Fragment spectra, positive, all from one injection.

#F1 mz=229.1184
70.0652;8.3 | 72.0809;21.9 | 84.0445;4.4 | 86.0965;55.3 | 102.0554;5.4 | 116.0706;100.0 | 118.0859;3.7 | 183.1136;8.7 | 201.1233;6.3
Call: Likely formula C10H16N2O4 ([M+H]+, ion C10H17N2O4+). Class: Carboxylic acids and derivatives. The spectrum may be mixed. Observed at 5.4 min. Collision energy 32.
Candidates for C10H16N2O4 [M+H]+, with the chance of each: 0.12 Pyroglutamylvaline, CC(C)C(NC(=O)C1CCC(=O)N1)C(=O)O | 0.03 Hydroxyprolyl-Proline, O=C(O)C1CCCN1C(=O)C1CC(O)CN1 | 0.03 CC(C)C(N)C(=O)N1C(=O)CCC1C(=O)O | 0.82 not listed
Peak formulas, by exact mass: m/z 201.1233 C9H17N2O3+ loss of CO | m/z 183.1136 C9H15N2O2+ loss of CH2O2 | m/z 116.0706 C5H10NO2+ loss of C5H7NO2 | m/z 102.0554 C4H8NO2+ loss of C6H9NO2 | m/z 86.0965 C5H12N+ loss of C5H5NO4 | m/z 84.0445 C4H6NO+ loss of C6H11NO3 | m/z 72.0809 C4H10N+ loss of C6H7NO4 | m/z 70.0652 C4H8N+ loss of C6H9NO4

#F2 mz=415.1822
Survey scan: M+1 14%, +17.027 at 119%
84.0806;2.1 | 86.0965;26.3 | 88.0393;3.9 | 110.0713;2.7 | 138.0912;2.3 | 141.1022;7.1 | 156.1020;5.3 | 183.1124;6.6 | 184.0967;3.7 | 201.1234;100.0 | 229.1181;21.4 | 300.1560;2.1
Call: Ion formula probably C17H27N4O8+. Observed at 5.4 min. Collision energy 32.
Candidates, with the chance of each: 0.05 CC(C)CC1NC(=O)C(CC(=O)O)NC(=O)C(C)NC(=O)C(CC(=O)O)NC1=O as [M+H]+ (in silico) | 0.03 CC(C)CC(NC(=O)C(N)CC(=O)O)C(=O)NC(CC(=O)O)C(=O)NC(C)C(=O)O as [M+H-H2O]+ (in silico) | 0.03 CC(C)CC1NC(=O)C(CC(=O)O)NC(=O)C(CC(=O)O)NC(=O)C(C)NC1=O as [M+H]+ (in silico) | 0.89 not listed
Peak formulas, by exact mass: m/z 229.1181 C10H17N2O4+ loss of C7H10N2O4 | m/z 201.1234 C9H17N2O3+ | m/z 183.1124 C9H15N2O2+ | m/z 156.1020 C8H14NO2+ | m/z 141.1022 C7H13N2O+ | m/z 86.0965 C5H12N+

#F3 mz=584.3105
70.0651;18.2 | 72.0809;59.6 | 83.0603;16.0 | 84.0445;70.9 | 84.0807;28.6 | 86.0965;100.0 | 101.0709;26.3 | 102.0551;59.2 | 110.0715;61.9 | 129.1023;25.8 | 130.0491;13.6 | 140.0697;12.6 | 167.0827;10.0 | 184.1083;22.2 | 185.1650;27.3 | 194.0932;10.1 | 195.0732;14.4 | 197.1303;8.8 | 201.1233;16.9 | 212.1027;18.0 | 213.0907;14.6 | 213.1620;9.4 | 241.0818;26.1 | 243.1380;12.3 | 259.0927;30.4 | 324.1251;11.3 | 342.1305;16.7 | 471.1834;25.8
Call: Small ions: 129.1023 C6H13N2O+, 110.0715 C5H8N3+, 102.0551 C4H8NO2+, 101.0709 C4H9N2O+, 86.0965 C5H12N+, 84.0807 C5H10N+, 84.0445 C4H6NO+, 83.0603 C4H7N2+, 72.0809 C4H10N+, 70.0651 C4H8N+. Possible markers: 110.0715 (histidine immonium), 86.0965 (leucine or isoleucine immonium), 84.0807 (lysine or pipecolate immonium). Formula candidates: C27H46N5O7S+ (score 0.24, explains 95%). The spectrum may be mixed. Observed at 5.4 min. Collision energy 32.

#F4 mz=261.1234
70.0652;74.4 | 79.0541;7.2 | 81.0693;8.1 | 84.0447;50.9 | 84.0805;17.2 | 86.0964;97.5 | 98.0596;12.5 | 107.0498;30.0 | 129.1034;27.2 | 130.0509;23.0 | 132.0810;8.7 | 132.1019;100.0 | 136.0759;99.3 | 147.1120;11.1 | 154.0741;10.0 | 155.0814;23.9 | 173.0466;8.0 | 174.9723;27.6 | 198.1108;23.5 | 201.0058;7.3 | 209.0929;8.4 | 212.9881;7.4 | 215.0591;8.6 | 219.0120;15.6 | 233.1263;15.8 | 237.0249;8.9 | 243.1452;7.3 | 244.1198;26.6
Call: Formula candidates: C14H17N2O3+ (score 0.83, explains 64%). The first would be C14H16N2O3 as [M+H]+. Assuming C14H17N2O3+: peaks explained: 209.0929 C10H13N2O3+, 155.0814 C7H11N2O2+, 136.0759 C8H10NO+, 132.0810 C9H10N+, 130.0509 C5H8NO3+, 107.0498 C7H7O+, 98.0596 C5H8NO+, 86.0964 C5H12N+, 84.0805 C5H10N+, 84.0447 C4H6NO+, 81.0693 C6H9+, 79.0541 C6H7+, 70.0652 C4H8N+. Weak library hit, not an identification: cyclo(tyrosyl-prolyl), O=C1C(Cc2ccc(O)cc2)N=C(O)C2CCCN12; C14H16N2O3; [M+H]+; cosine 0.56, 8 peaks. The spectrum may be mixed. Observed at 5.4 min. Collision energy 32.

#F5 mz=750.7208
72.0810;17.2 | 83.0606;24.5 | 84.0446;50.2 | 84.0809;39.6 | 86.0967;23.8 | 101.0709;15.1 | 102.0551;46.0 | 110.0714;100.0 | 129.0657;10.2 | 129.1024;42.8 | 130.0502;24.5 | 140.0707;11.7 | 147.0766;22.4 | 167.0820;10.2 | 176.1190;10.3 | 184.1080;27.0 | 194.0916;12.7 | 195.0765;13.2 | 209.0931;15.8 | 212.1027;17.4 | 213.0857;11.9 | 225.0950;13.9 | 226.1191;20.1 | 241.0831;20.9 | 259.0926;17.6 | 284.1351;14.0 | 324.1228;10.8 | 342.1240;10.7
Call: Small ions: 167.0820 C8H11N2O2+, 147.0766 C5H11N2O3+, 140.0707 C7H10NO2+, 130.0502 C5H8NO3+, 129.1024 C6H13N2O+, 129.0657 C5H9N2O2+, 110.0714 C5H8N3+, 102.0551 C4H8NO2+, 101.0709 C4H9N2O+, 86.0967 C5H12N+, 84.0809 C5H10N+, 84.0446 C4H6NO+, 83.0606 C4H7N2+, 72.0810 C4H10N+. Possible markers: 110.0714 (histidine immonium), 86.0967 (leucine or isoleucine immonium), 84.0809 (lysine or pipecolate immonium). The spectrum may be mixed. Observed at 5.4 min. Collision energy 32.

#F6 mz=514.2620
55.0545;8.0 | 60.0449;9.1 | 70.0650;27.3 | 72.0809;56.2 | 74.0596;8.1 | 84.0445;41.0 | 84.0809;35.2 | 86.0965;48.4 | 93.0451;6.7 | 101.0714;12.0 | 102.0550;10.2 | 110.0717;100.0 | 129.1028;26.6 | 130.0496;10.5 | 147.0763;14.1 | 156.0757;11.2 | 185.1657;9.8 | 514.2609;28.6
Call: Small ions: 147.0763 C5H11N2O3+, 130.0496 C5H8NO3+, 129.1028 C6H13N2O+, 110.0717 C5H8N3+, 102.0550 C4H8NO2+, 101.0714 C4H9N2O+, 93.0451 C5H5N2+, 86.0965 C5H12N+, 84.0809 C5H10N+, 84.0445 C4H6NO+, 74.0596 C3H8NO+, 72.0809 C4H10N+, 70.0650 C4H8N+, 60.0449 C2H6NO+, 55.0545 C4H7+. Possible markers: 110.0717 (histidine immonium), 86.0965 (leucine or isoleucine immonium), 84.0809 (lysine or pipecolate immonium). The spectrum may be mixed. Observed at 5.4 min. Collision energy 32.

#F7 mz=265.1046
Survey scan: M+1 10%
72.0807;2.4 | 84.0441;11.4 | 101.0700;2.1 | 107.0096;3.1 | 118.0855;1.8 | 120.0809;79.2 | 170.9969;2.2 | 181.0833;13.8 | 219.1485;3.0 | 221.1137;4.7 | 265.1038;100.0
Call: Small ions: 120.0809 C8H10N+, 84.0441 C4H6NO+. Possible markers: 120.0809 (phenylalanine immonium). Observed at 5.4 min. Collision energy 32.

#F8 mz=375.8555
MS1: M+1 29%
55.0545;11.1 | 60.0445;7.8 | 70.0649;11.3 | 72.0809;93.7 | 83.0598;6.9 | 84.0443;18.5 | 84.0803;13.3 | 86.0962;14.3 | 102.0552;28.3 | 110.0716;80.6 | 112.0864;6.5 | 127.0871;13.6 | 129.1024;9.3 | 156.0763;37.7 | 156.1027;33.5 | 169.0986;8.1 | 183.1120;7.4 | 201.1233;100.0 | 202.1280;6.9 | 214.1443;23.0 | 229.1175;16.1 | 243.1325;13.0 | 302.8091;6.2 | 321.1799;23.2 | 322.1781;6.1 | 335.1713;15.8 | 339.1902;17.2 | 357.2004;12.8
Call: Small ions: 156.0763 C6H10N3O2+, 129.1024 C6H13N2O+, 127.0871 C6H11N2O+, 110.0716 C5H8N3+, 102.0552 C4H8NO2+, 86.0962 C5H12N+, 84.0803 C5H10N+, 84.0443 C4H6NO+, 83.0598 C4H7N2+, 72.0809 C4H10N+, 70.0649 C4H8N+, 60.0445 C2H6NO+, 55.0545 C4H7+. Possible markers: 110.0716 (histidine immonium), 84.0443 (glutamate or glutamine fragment). Observed at 5.4 min. Collision energy 32.

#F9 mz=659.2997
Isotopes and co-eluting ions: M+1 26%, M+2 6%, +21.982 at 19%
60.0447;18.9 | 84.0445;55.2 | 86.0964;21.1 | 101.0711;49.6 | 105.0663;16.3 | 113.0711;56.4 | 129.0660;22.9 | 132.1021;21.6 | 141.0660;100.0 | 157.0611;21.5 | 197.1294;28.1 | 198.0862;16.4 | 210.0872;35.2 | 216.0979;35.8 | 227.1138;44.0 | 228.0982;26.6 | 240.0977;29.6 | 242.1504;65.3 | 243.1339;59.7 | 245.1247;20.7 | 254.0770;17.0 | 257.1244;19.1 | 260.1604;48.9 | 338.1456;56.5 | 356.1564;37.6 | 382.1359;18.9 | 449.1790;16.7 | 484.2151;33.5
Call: Small ions: 157.0611 C6H9N2O3+, 141.0660 C6H9N2O2+, 132.1021 C6H14NO2+, 129.0660 C5H9N2O2+, 113.0711 C5H9N2O+, 105.0663 C3H9N2O2+, 101.0711 C4H9N2O+, 86.0964 C5H12N+, 84.0445 C4H6NO+, 60.0447 C2H6NO+. Possible markers: 86.0964 (leucine or isoleucine immonium), 84.0445 (glutamate or glutamine fragment). Observed at 5.4 min. Collision energy 32.

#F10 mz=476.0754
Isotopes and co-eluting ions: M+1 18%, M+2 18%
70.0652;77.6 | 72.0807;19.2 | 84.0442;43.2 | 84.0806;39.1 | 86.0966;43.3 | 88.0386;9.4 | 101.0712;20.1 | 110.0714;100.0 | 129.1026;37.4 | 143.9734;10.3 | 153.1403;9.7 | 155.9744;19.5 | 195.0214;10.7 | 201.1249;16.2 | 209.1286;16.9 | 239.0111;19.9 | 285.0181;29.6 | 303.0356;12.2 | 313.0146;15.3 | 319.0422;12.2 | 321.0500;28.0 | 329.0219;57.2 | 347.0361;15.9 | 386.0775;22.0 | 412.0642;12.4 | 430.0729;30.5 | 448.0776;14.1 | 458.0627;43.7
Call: Small ions: 129.1026 C6H13N2O+, 110.0714 C5H8N3+, 101.0712 C4H9N2O+, 86.0966 C5H12N+, 84.0806 C5H10N+, 84.0442 C4H6NO+, 72.0807 C4H10N+, 70.0652 C4H8N+. Possible markers: 110.0714 (histidine immonium), 86.0966 (leucine or isoleucine immonium), 84.0806 (lysine or pipecolate immonium). Observed at 5.3 min. Collision energy 32.

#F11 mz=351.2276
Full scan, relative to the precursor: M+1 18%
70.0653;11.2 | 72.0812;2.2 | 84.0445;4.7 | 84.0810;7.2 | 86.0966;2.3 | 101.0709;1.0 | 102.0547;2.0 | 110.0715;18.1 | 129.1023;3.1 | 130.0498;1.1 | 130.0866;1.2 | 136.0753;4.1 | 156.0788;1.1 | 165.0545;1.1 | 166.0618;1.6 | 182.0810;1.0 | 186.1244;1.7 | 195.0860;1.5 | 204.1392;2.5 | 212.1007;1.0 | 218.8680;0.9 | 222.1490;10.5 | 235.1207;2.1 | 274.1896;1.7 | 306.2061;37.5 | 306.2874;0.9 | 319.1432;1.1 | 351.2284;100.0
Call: Mass differences fit CH3NO to 306.2061. Small ions: 129.1023 C6H13N2O+, 110.0715 C5H8N3+, 102.0547 C4H8NO2+, 86.0966 C5H12N+, 84.0810 C5H10N+, 84.0445 C4H6NO+, 72.0812 C4H10N+, 70.0653 C4H8N+. Possible markers: 110.0715 (histidine immonium), 84.0810 (lysine or pipecolate immonium), 70.0653 (proline immonium). Observed at 5.4 min. Collision energy 32.

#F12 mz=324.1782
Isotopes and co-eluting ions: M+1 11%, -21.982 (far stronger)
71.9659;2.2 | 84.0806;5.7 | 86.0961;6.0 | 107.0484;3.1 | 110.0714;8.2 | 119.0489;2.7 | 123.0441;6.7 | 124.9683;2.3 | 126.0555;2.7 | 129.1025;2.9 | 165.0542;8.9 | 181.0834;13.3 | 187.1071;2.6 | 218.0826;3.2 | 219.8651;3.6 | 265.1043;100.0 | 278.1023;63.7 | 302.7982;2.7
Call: Likely formula C15H27NO5 ([M+Na]+, ion C15H27NNaO5+). Class: Fatty Acyls. Observed at 5.4 min. Collision energy 32.
Peak formulas, by exact mass: m/z 265.1043 C12H18NaO5+ loss of C3H9N | m/z 181.0834 C8H14NaO3+ loss of C7H13NO2 | m/z 165.0542 C9H9O3+ loss of C6H18NNaO2 | m/z 123.0441 C7H7O2+ | m/z 86.0961 C5H12N+ | m/z 84.0806 C5H10N+

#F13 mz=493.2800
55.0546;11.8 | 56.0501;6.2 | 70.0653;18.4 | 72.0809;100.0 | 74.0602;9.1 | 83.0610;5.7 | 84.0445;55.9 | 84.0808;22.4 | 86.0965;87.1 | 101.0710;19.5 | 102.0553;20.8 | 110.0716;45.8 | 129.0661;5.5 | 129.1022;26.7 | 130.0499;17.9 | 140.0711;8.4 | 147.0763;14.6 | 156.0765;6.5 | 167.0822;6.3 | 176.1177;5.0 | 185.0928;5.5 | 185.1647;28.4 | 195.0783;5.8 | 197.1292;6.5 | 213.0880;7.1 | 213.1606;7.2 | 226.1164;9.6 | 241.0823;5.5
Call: Ion formula probably C20H39N6O8+. What was isolated is the M+2 isotope of that ion. The spectrum may be mixed. Observed at 5.4 min. Collision energy 32.

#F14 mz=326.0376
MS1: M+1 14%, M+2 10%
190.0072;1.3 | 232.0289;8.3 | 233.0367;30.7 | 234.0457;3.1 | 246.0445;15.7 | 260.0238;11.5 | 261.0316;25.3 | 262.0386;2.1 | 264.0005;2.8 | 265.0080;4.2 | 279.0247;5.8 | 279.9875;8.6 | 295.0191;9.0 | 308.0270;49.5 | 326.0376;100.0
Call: [M+H]+ of C11H11N5O3S2, probably Urothion, CSc1c(C(O)CO)sc2nc3nc(N)[nH]c(=O)c3nc12. Class: Pteridines and derivatives. Observed at 5.4 min. Collision energy 32.
Candidates for C11H11N5O3S2 [M+H]+, with the chance of each: 0.76 Urothion, CSc1c(C(O)CO)sc2nc3nc(N)[nH]c(=O)c3nc12 | 0.24 not listed
Peak formulas, by exact mass: m/z 326.0376 C11H12N5O3S2+ precursor | m/z 308.0270 C11H10N5O2S2+ loss of H2O | m/z 295.0191 C10H9N5O2S2+• | m/z 279.0247 C10H9N5OS2+• | m/z 264.0005 C9H6N5OS2+ (*c1sc2nc3nc(N)[nH]c(=O)c3nc2c1SC) | m/z 262.0386 C10H8N5O2S+ loss of CH4OS | m/z 261.0316 C10H7N5O2S+• | m/z 260.0238 C10H6N5O2S+ loss of CH6OS | m/z 246.0445 C10H8N5OS+ loss of CH4O2S | m/z 233.0367 C9H7N5OS+• | m/z 232.0289 C9H6N5OS+ loss of C2H6O2S

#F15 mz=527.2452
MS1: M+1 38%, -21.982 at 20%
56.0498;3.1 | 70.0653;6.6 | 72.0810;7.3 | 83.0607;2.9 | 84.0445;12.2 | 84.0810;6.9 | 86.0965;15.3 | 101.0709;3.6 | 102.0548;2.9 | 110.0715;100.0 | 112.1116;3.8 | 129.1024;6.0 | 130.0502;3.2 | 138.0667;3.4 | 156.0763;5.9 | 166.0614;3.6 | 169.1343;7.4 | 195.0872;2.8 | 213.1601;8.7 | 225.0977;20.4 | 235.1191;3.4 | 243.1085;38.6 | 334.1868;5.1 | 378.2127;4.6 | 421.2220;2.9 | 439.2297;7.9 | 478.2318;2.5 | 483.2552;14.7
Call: Mass differences fit CO2 to 483.2552. Small ions: 169.1343 C9H17N2O+, 156.0763 C6H10N3O2+, 129.1024 C6H13N2O+, 110.0715 C5H8N3+, 86.0965 C5H12N+, 84.0810 C5H10N+, 84.0445 C4H6NO+, 72.0810 C4H10N+, 70.0653 C4H8N+. Possible markers: 110.0715 (histidine immonium), 86.0965 (leucine or isoleucine immonium). Observed at 5.4 min. Collision energy 32.

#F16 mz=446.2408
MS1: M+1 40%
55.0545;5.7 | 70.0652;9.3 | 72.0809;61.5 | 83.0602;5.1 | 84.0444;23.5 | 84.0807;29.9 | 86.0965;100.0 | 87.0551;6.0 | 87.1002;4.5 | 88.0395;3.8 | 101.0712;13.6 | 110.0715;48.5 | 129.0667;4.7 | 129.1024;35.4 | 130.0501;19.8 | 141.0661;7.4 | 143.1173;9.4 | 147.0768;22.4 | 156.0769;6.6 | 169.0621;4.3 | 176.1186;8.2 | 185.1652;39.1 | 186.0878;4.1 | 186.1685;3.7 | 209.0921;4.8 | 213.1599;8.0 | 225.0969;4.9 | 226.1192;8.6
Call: Small ions: 156.0769 C6H10N3O2+, 147.0768 C5H11N2O3+, 141.0661 C6H9N2O2+, 130.0501 C5H8NO3+, 129.1024 C6H13N2O+, 110.0715 C5H8N3+, 101.0712 C4H9N2O+, 87.0551 C3H7N2O+, 86.0965 C5H12N+, 84.0807 C5H10N+, 84.0444 C4H6NO+, 83.0602 C4H7N2+, 72.0809 C4H10N+, 70.0652 C4H8N+, 55.0545 C4H7+. Possible markers: 110.0715 (histidine immonium), 86.0965 (leucine or isoleucine immonium), 84.0807 (lysine or pipecolate immonium). Observed at 5.4 min. Collision energy 32.

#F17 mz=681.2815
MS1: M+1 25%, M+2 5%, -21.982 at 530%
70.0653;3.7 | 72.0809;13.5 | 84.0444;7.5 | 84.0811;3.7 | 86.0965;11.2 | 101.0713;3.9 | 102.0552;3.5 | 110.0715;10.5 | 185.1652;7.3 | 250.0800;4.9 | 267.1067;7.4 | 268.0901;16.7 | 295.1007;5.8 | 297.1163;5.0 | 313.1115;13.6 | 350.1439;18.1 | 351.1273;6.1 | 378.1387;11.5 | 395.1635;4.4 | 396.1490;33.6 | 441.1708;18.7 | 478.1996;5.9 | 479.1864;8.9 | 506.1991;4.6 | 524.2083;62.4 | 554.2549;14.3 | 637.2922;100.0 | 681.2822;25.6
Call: Mass differences fit CO2 to 637.2922. Small ions: 110.0715 C5H8N3+, 86.0965 C5H12N+, 84.0444 C4H6NO+, 72.0809 C4H10N+. Observed at 5.4 min. Collision energy 32.

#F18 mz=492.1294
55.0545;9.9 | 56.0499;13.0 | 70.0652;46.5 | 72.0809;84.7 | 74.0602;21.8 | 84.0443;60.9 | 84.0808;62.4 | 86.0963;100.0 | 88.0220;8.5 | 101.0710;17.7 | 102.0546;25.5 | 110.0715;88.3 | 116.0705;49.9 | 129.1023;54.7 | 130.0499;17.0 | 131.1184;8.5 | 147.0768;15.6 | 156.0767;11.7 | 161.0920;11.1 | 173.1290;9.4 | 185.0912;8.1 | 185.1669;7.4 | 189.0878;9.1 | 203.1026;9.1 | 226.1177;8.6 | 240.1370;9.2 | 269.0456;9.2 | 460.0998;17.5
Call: Small ions: 173.1290 C8H17N2O2+, 161.0920 C6H13N2O3+, 156.0767 C6H10N3O2+, 147.0768 C5H11N2O3+, 131.1184 C6H15N2O+, 130.0499 C5H8NO3+, 129.1023 C6H13N2O+, 116.0705 C5H10NO2+, 110.0715 C5H8N3+, 102.0546 C4H8NO2+, 101.0710 C4H9N2O+, 86.0963 C5H12N+, 84.0808 C5H10N+, 84.0443 C4H6NO+, 74.0602 C3H8NO+, 72.0809 C4H10N+, 70.0652 C4H8N+, 56.0499 C3H6N+, 55.0545 C4H7+. Possible markers: 110.0715 (histidine immonium), 86.0963 (leucine or isoleucine immonium), 84.0808 (lysine or pipecolate immonium). The spectrum may be mixed. Observed at 5.4 min. Collision energy 32.

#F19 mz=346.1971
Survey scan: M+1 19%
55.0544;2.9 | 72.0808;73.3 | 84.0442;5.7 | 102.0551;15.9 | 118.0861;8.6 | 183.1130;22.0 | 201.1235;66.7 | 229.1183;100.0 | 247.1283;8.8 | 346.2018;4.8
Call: Likely formula C15H27N3O6 ([M+H]+, ion C15H28N3O6+). Observed at 5.4 min. Collision energy 32.
Candidates for C15H27N3O6 [M+H]+, with the chance of each: 0.28 Val-Glu-Val, CC(C)C(N)C(=O)NC(CCC(=O)O)C(=O)NC(C(=O)O)C(C)C | 0.10 Glu-Val-Val, CC(C)C(NC(=O)C(NC(=O)C(N)CCC(=O)O)C(C)C)C(=O)O | 0.62 not listed
Peak formulas, by exact mass: m/z 247.1283 C10H19N2O5+ loss of C5H9NO | m/z 229.1183 C10H17N2O4+ loss of C5H11NO2 | m/z 201.1235 C9H17N2O3+ loss of C6H11NO3 | m/z 183.1130 C9H15N2O2+ loss of C6H13NO4 | m/z 118.0861 C5H12NO2+ | m/z 102.0551 C4H8NO2+ | m/z 84.0442 C4H6NO+ | m/z 72.0808 C4H10N+

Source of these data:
Organism or sample type: Homo sapiens
MS platform: Thermo Q Exactive HF-X Orbitrap
Sample: birth outcome: Not-live birth; clinical group: low semen quality; material: seminal plasma; seminal quality: LSQ; chromatography: Reversed phase; Acquity UPLC HSS T3 C18 (100 x 2.1mm, 1.8um)
Project: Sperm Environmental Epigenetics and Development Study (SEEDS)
